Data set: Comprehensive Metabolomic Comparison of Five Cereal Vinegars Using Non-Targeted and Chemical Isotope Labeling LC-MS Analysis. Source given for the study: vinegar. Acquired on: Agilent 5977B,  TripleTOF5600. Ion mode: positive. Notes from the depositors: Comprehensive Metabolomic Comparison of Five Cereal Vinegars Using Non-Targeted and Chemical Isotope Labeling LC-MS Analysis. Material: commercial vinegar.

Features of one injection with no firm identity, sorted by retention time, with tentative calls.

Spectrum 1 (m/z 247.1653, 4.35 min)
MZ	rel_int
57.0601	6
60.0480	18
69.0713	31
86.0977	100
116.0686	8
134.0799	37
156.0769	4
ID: C11H23N2O4+; most likely C11H22N2O4 as [M+H]+. No structure assigned. Likely class: Carboxylic acids and derivatives. A better scan would help confirm this.
Fragment ions: 86.0977 C5H12N+

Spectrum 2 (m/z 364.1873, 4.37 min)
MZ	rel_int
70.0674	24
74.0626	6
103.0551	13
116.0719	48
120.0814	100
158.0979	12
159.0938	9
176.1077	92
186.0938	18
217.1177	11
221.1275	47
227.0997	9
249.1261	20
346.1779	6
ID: Tentatively Phe-Thr-Pro, CC(O)C(NC(=O)C(N)Cc1ccccc1)C(=O)N1CCCC1C(=O)O or a related isomer (C18H25N3O5, [M+H]+). Likely class: Carboxylic acids and derivatives.
Fragment ions: 103.0551 C8H7+; 116.0719 C5H10NO2+; 120.0814 C8H10N+; 176.1077 C11H14NO+; 217.1177 C9H17N2O4+; 221.1275 C12H17N2O2+; 249.1261 C16H15N3+•; 346.1779 C18H24N3O4+ loss of H2O
Candidates for C18H25N3O5 [M+H]+, with the chance of each: Phe-Thr-Pro, CC(O)C(NC(=O)C(N)Cc1ccccc1)C(=O)N1CCCC1C(=O)O: 0.52; something else: 0.48

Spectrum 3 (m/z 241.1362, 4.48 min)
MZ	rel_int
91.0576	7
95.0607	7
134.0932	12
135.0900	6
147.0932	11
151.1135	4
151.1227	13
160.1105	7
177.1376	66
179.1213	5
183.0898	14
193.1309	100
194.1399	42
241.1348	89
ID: Small ions: 151.1227 C9H15N2+, 95.0607 C5H7N2+.
